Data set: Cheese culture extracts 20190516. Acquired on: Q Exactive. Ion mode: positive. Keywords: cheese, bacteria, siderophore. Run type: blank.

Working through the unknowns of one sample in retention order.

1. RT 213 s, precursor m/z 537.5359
large (over 50%): [282.2794 [C18H36NO+]]
medium (10 to 50%): [281.2955 [C18H37N2+] 299.3062 [C18H39N2O+]]
small (up to 10%): [537.5384 [precursor] 283.2831]
Assignment: [M+H]+ of C34H68N2O2; a weak lead is N-[2-(hexadecanoylamino)ethyl]hexadecanamide, CCCCCCCCCCCCCCCC(=O)NCCNC(=O)CCCCCCCCCCCCCCC or something close to it. Class: Fatty Acyls.
Ranked candidates for C34H68N2O2 [M+H]+: N-[2-(hexadecanoylamino)ethyl]hexadecanamide, CCCCCCCCCCCCCCCC(=O)NCCNC(=O)CCCCCCCCCCCCCCC: 40%; none of these: 60%

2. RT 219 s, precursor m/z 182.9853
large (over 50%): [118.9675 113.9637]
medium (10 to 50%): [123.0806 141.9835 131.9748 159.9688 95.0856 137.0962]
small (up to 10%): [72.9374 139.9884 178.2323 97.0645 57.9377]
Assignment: Likely inorganic or metal-containing ion.

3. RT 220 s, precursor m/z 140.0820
large (over 50%): [116.9721 98.0715 [C4H8N3+ (loss of C2H2O)] 140.0819 [precursor]]
medium (10 to 50%): [122.0716 [C6H8N3+ (loss of H2O)] 99.0553 [C4H7N2O+ (loss of C2H3N)] 57.9353 72.9376 113.9641 100.0758 [C5H10NO+ (loss of CN2)]]
small (up to 10%): [95.0607 [C5H7N2+ (loss of CH3NO)] 97.0648 56.0501 [C3H6N+ (loss of C3H4N2O)] 95.0855 131.9747]
Assignment: Ion C6H10N3O+, likely [M+H]+ of C6H9N3O; structure open.

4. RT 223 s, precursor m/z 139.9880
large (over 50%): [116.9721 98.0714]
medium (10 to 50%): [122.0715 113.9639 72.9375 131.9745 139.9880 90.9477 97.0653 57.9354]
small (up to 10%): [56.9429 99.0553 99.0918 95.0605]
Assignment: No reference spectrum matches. No formula scored well.

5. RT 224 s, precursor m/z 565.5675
large (over 50%): [282.2791 [C18H36NO+] 310.3104 [C20H40NO+]]
medium (10 to 50%): [309.3268 [C20H41N2+] 281.2956 [C18H37N2+] 299.3060 [C18H39N2O+] 327.3374 [C20H43N2O+] 311.3142 565.5681 [precursor]]
small (up to 10%): [283.2829]
Assignment: [M+H]+ of C36H72N2O2; a weak lead is N-[2-(hexadecanoylamino)ethyl]octadecanamide, CCCCCCCCCCCCCCCCCC(=O)NCCNC(=O)CCCCCCCCCCCCCCC or something close to it. Class: Fatty Acyls.
Ranked candidates for C36H72N2O2 [M+H]+: N-[2-(hexadecanoylamino)ethyl]octadecanamide, CCCCCCCCCCCCCCCCCC(=O)NCCNC(=O)CCCCCCCCCCCCCCC: 43%; none of these: 57%

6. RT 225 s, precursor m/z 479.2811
large (over 50%): [479.2814 [precursor]]
medium (10 to 50%): [91.0544 [C7H7+] 109.0652 [C7H9O+] 224.1189 [C14H14N3+] 225.1256 [C14H15N3+•] 119.0604 [C7H7N2+] 106.0655 [C7H8N+]]
small (up to 10%): [134.0719 [C7H8N3+] 254.1553 [C17H20NO+] 181.0890 [C13H11N+•] 209.1091 226.1325 422.2105 [C27H26N4O+•] 422.0221]
Assignment: Ion C31H35N4O+, likely [M+H]+ of C31H34N4O; structure open.

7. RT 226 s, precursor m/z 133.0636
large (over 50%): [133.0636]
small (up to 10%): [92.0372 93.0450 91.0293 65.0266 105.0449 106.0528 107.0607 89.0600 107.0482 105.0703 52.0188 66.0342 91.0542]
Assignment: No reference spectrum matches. No formula scored well. Neutral losses: HCN to 106.0528. Fragments with one fitting formula: 105.0703 C8H9+, 105.0449 C6H5N2+, 93.0450 C5H5N2+, 91.0542 C7H7+, 91.0293 C5H3N2+, 66.0342 C4H4N+. Often a marker: 91.0542 (benzyl or tropylium); isomers are possible.

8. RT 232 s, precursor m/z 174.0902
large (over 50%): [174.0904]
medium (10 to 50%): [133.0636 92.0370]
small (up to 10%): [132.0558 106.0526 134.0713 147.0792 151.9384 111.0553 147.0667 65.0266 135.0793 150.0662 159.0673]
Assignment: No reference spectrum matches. No formula scored well. Neutral losses: HCN to 147.0792. Fragments with one fitting formula: 147.0667 C7H7N4+, 134.0713 C7H8N3+, 132.0558 C7H6N3+.

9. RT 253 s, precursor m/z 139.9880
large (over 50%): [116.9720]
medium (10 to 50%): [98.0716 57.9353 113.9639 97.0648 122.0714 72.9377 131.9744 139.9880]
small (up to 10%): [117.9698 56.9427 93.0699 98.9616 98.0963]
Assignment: Likely inorganic or metal-containing ion.

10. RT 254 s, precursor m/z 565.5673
large (over 50%): [282.2791 [C18H36NO+] 310.3106 [C20H40NO+]]
medium (10 to 50%): [309.3268 [C20H41N2+] 281.2957 [C18H37N2+] 299.3063 [C18H39N2O+] 327.3375 [C20H43N2O+] 311.3139]
small (up to 10%): [283.2827 565.5676 [precursor]]
Assignment: [M+H]+ of C36H72N2O2; a weak lead is N-[2-(hexadecanoylamino)ethyl]octadecanamide, CCCCCCCCCCCCCCCCCC(=O)NCCNC(=O)CCCCCCCCCCCCCCC or something close to it. Class: Fatty Acyls.
Ranked candidates for C36H72N2O2 [M+H]+: N-[2-(hexadecanoylamino)ethyl]octadecanamide, CCCCCCCCCCCCCCCCCC(=O)NCCNC(=O)CCCCCCCCCCCCCCC: 43%; none of these: 57%

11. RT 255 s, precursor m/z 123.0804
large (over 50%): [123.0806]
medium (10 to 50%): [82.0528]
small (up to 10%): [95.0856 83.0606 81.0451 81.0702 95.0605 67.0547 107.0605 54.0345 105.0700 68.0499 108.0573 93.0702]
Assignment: Composition C8H11O+; not identified further.

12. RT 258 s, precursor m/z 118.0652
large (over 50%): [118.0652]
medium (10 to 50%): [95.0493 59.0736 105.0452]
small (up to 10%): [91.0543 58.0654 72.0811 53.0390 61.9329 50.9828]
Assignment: Composition C8H8N+; not identified further.

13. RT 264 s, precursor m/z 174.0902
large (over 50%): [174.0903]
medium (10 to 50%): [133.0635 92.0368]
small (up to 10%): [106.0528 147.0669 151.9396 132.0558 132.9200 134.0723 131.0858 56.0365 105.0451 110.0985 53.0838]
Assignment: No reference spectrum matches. No formula scored well. Fragments with one fitting formula: 147.0669 C7H7N4+, 132.0558 C7H6N3+, 131.0858 C10H11+, 105.0451 C6H5N2+.

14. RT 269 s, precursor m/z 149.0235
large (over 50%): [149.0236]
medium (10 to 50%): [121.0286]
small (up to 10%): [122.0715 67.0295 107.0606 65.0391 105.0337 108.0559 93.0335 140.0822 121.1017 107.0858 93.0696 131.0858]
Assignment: Composition C8H5O3+; not identified further.

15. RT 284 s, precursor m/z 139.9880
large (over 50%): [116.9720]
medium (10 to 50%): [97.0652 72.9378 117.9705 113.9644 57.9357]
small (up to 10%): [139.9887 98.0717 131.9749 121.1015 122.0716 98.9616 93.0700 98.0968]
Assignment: Likely inorganic or metal-containing ion.

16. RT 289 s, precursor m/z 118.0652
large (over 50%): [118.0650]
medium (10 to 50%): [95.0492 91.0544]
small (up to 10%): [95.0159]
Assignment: Composition C8H8N+; not identified further.

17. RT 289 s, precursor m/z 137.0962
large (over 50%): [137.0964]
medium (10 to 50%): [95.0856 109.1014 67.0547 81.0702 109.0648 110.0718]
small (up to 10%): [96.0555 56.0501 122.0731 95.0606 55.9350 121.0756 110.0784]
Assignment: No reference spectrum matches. No formula scored well. Neutral losses: CO to 109.1014, C2H4 to 109.0648, C2H2O to 95.0856. Fragments with one fitting formula: 110.0718 C5H8N3+, 109.1014 C8H13+, 109.0648 C7H9O+, 96.0555 C4H6N3+, 95.0856 C7H11+, 95.0606 C5H7N2+, 81.0702 C6H9+, 67.0547 C5H7+. Often a marker: 110.0718 (histidine immonium); isomers are possible.

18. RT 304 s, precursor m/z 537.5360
large (over 50%): [282.2795 [C18H36NO+]]
medium (10 to 50%): [281.2957 [C18H37N2+] 299.3069 [C18H39N2O+]]
small (up to 10%): [283.2838 537.5367 [precursor]]
Assignment: [M+H]+ of C34H68N2O2; a weak lead is N-[2-(hexadecanoylamino)ethyl]hexadecanamide, CCCCCCCCCCCCCCCC(=O)NCCNC(=O)CCCCCCCCCCCCCCC or something close to it. Class: Fatty Acyls.
Ranked candidates for C34H68N2O2 [M+H]+: N-[2-(hexadecanoylamino)ethyl]hexadecanamide, CCCCCCCCCCCCCCCC(=O)NCCNC(=O)CCCCCCCCCCCCCCC: 40%; none of these: 60%

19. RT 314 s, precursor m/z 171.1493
large (over 50%): [171.1495 [precursor] 89.0711 [C3H9N2O+ (loss of C6H10)]]
medium (10 to 50%): [72.0448 [C3H6NO+ (loss of C6H13N)] 83.0861 [C6H11+ (loss of C3H8N2O)] 111.0806 [C7H11O+ (loss of C2H8N2)] 55.0549 [C4H7+]]
small (up to 10%): [64.9870]
Assignment: Ion C9H19N2O+, likely [M+H]+ of C9H18N2O; structure open.
Ranked candidates for C9H18N2O [M+H]+: 3-Cyclohexyl-1,1-dimethylurea, CN(C)C(=O)NC1CCCCC1: 14%; none of these: 86%

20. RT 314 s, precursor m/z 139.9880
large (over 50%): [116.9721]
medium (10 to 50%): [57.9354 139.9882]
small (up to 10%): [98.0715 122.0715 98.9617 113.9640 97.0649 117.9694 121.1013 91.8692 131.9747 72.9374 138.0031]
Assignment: Likely inorganic or metal-containing ion.

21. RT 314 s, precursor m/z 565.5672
large (over 50%): [282.2789 [C18H36NO+] 310.3103 [C20H40NO+]]
medium (10 to 50%): [281.2945 309.3256 327.3376 [C20H43N2O+] 299.3065 [C18H39N2O+] 283.2834]
small (up to 10%): [565.5707 [precursor] 297.7222]
Assignment: [M+H]+ of C36H72N2O2; a weak lead is N-[2-(hexadecanoylamino)ethyl]octadecanamide, CCCCCCCCCCCCCCCCCC(=O)NCCNC(=O)CCCCCCCCCCCCCCC or something close to it. Class: Fatty Acyls.
Ranked candidates for C36H72N2O2 [M+H]+: N-[2-(hexadecanoylamino)ethyl]octadecanamide, CCCCCCCCCCCCCCCCCC(=O)NCCNC(=O)CCCCCCCCCCCCCCC: 43%; none of these: 57%

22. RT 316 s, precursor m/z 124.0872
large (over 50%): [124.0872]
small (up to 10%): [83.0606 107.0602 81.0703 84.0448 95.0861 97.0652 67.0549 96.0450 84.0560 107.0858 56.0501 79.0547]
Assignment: Composition C6H10N3+; not identified further.

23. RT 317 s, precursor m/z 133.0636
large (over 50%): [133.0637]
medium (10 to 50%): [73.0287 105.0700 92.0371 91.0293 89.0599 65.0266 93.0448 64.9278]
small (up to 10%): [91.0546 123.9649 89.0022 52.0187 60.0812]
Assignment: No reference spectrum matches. No formula scored well. Fragments with one fitting formula: 105.0700 C8H9+, 93.0448 C5H5N2+, 91.0546 C7H7+, 91.0293 C5H3N2+. Often a marker: 91.0546 (benzyl or tropylium); isomers are possible.

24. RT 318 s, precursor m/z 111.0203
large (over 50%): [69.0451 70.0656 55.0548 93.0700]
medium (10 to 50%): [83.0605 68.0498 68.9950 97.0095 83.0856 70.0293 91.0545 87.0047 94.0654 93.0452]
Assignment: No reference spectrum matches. No formula scored well.

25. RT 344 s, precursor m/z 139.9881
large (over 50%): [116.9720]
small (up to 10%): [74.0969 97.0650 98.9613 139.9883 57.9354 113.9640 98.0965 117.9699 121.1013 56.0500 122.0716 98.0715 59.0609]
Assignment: Probably not a sample metabolite as such: nickel adduct ion, NiC4H6N2+.

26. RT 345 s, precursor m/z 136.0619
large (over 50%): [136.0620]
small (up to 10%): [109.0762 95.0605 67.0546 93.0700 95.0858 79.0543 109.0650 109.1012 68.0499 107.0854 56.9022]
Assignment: Best ion formula, uncertain: C5H6N5+.

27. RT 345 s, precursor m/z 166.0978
large (over 50%): [124.0870 [C6H10N3+ (loss of C2H2O)] 166.0976 [precursor] 149.0710 [C8H9N2O+ (loss of NH3)]]
medium (10 to 50%): [149.0235 80.9483 120.0807 125.0812 125.0723]
small (up to 10%): [83.0610 [C4H7N2+ (loss of C4H5NO)] 125.9724 115.9642 108.0442 [C6H6NO+ (loss of C2H6N2)] 111.0811 [C7H11O+ (loss of CHN3)] 121.1020]
Assignment: Ion C8H12N3O+, likely [M+H]+ of C8H11N3O; structure open.
Ranked candidates for C8H11N3O [M+H]+: N-(2,4-diaminophenyl)acetamide, CC(=O)Nc1ccc(N)cc1N: 9%; CC(=O)Nc1ccc(C)c(N)n1 (in silico): 4%; CC(=O)Nc1nc(N)ccc1C (in silico): 3%; none of these: 84%

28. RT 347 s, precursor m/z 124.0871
large (over 50%): [124.0871 [precursor]]
small (up to 10%): [84.0446 83.0607 [C4H7N2+ (loss of C2H3N)] 107.0606 [C6H7N2+ (loss of NH3)] 84.0557 [C3H6N3+ (loss of C3H4)] 81.0702 82.0655 [C5H8N+ (loss of CH2N2)] 56.0499 [C3H6N+ (loss of C3H4N2)] 97.0760 [C5H9N2+ (loss of HCN)]]
Assignment: Composition C6H10N3+; not identified further. Class: Diazines.

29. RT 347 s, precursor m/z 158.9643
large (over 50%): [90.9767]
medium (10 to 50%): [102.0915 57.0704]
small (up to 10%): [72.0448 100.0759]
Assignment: Likely inorganic or metal-containing ion.
